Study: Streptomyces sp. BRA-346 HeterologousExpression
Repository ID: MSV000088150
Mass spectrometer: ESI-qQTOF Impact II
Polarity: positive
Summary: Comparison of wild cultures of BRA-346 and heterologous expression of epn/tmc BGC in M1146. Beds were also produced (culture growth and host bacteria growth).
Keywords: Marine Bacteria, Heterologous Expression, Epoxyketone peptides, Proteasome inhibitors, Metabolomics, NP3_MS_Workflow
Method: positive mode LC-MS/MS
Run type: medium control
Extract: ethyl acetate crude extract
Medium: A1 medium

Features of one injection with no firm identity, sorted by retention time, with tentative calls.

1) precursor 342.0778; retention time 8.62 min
+++, 33-100%: [342.0770 [C15H18Cl2N3O2+ precursor] 160.9726 158.9767 [C7H5Cl2+]]
++, 8-33%: [69.0707 [C5H9+]]
+, 0-8%: [206.9779 204.9845 204.9649 178.0974 165.9978 159.9794]
ID: [M+H]+ of C15H17Cl2N3O2, probably Propiconazole, CCCC1COC(Cn2cncn2)(c2ccc(Cl)cc2Cl)O1.
Ranked candidates for C15H17Cl2N3O2 [M+H]+: Propiconazole, CCCC1COC(Cn2cncn2)(c2ccc(Cl)cc2Cl)O1: 89%; not listed: 11%

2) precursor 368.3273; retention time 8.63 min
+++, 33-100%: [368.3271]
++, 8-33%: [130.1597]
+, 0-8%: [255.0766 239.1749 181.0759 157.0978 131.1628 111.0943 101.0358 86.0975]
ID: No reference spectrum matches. Tentative formulas, best first: C21H42N3O2+ (41% of fragment height). Small ions: 157.0978 C7H13N2O2+, 130.1597 C8H20N+.

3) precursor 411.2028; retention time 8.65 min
+++, 33-100%: [294.1239 [C17H16N3O2+] 266.1291 [C16H16N3O+] 185.0709 [C11H9N2O+]]
++, 8-33%: [267.1319 213.0646 167.0610 [C11H7N2+]]
+, 0-8%: [411.2051 [C22H27N4O4+ precursor] 295.1270 248.1183 [C16H14N3+] 186.0744]
ID: [M+H]+ of C22H26N4O4; probably CC(C)C(NC(=O)C(NC(=O)c1cc2c(cn1)[nH]c1ccccc12)C(C)C)C(=O)O or a near isomer.
Ranked candidates for C22H26N4O4 [M+H]+: CC(C)C(NC(=O)C(NC(=O)c1cc2c(cn1)[nH]c1ccccc12)C(C)C)C(=O)O: 74%; not listed: 26%

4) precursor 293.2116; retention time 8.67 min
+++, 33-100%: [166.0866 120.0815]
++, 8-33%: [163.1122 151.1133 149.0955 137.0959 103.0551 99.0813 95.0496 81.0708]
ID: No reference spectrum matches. No confident formula. Small ions: 163.1122 C11H15O+, 103.0551 C8H7+, 99.0813 C6H11O+, 95.0496 C6H7O+, 81.0708 C6H9+.

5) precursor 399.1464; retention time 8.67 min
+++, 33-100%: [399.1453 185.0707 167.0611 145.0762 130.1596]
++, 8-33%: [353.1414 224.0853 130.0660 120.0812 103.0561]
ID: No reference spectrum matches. No confident formula. Mass differences fit CH2O2 to 353.1414. Small ions: 145.0762 C9H9N2+, 130.1596 C8H20N+, 130.0660 C9H8N+, 120.0812 C8H10N+. Commonly read as 130.0660 (indole methylene), though other structures fit.

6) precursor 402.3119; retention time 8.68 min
+++, 33-100%: [402.3114 [C24H40N3O2+ precursor] 130.1596 [C8H20N+]]
++, 8-33%: [145.0767 [C9H9N2+]]
+, 0-8%: [170.9570 146.0791 131.1633 131.0505 [C9H7O+] 120.0818 [C8H10N+] 107.0497 [C7H7O+] 103.0545 [C8H7+]]
ID: Tentative composition C24H40N3O2+.

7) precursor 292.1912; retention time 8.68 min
+++, 33-100%: [166.0865 [C9H12NO2+] 120.0809 [C8H10N+]]
++, 8-33%: [137.0984 103.0543 [C8H7+]]
+, 0-8%: [163.1113 119.0853 [C9H11+] 107.0844 95.0485 93.0716 93.0574]
ID: Tentatively Phe-C8:0, CCCCCCCC(=O)NC(Cc1ccccc1)C(=O)O (C17H25NO3, [M+H]+). Likely class: Carboxylic acids and derivatives.
Ranked candidates for C17H25NO3 [M+H]+: Phe-C8:0, CCCCCCCC(=O)NC(Cc1ccccc1)C(=O)O: 59%; not listed: 41%

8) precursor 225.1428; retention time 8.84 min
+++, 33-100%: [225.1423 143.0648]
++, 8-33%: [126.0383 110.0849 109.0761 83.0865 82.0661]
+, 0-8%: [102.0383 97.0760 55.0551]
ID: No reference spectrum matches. Tentative formulas, best first: C12H21N2S+ (90% of fragment height). Small ions: 109.0761 C6H9N2+, 97.0760 C5H9N2+, 83.0865 C6H11+, 82.0661 C5H8N+, 55.0551 C4H7+.

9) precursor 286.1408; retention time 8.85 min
+++, 33-100%: [241.0835 [C11H17N2S2+ loss of C2H7N] 204.0627 [C7H14N3S2+ loss of C6H10] 196.0255 159.0050 [C5H7N2S2+] 88.0223 [C3H6NS+]]
++, 8-33%: [286.1421 [C13H24N3S2+ precursor] 115.9635 [C3H2NS2+] 115.0323 [C4H7N2S+]]
+, 0-8%: [167.9946 83.0609 [C4H7N2+]]
ID: C13H24N3S2+; most likely C13H23N3S2 as [M+H]+. No structure assigned.
Ranked candidates for C13H23N3S2 [M+H]+: CN(C)C(=S)C(=NC1CCCCC1)C(=S)N(C)C (in silico): 19%; not listed: 81%

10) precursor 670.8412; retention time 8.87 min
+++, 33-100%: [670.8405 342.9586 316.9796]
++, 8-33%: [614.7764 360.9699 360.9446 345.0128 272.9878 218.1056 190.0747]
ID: Likely inorganic or metal-containing ion.

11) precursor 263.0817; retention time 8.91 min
+++, 33-100%: [185.0718 167.0609 [C11H7N2+ loss of C5H4O2] 140.0497 [C10H6N+]]
++, 8-33%: [263.0838 [C16H11N2O2+ precursor] 213.0659 [C12H9N2O2+ loss of C4H2] 141.0538]
+, 0-8%: [214.0699 186.0746 168.0640]
ID: The ion is C16H11N2O2+.

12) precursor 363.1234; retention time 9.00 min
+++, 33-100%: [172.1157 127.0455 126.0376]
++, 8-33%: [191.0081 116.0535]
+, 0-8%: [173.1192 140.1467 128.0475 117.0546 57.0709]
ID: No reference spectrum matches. No confident formula.

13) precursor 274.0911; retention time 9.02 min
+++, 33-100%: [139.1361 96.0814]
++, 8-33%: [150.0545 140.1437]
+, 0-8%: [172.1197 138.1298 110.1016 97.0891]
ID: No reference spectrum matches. No confident formula. Small ions: 96.0814 C6H10N+.

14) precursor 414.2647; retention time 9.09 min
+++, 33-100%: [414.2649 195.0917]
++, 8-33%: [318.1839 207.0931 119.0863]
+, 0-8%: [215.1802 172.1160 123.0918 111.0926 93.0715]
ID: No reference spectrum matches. No confident formula. Small ions: 123.0918 C7H11N2+, 119.0863 C9H11+, 111.0926 C6H11N2+.

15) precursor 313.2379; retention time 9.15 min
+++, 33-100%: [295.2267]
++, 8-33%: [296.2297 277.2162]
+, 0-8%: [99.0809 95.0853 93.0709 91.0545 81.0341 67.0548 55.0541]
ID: C18H33O4+; most likely C18H32O4 as [M+H]+. No structure assigned.
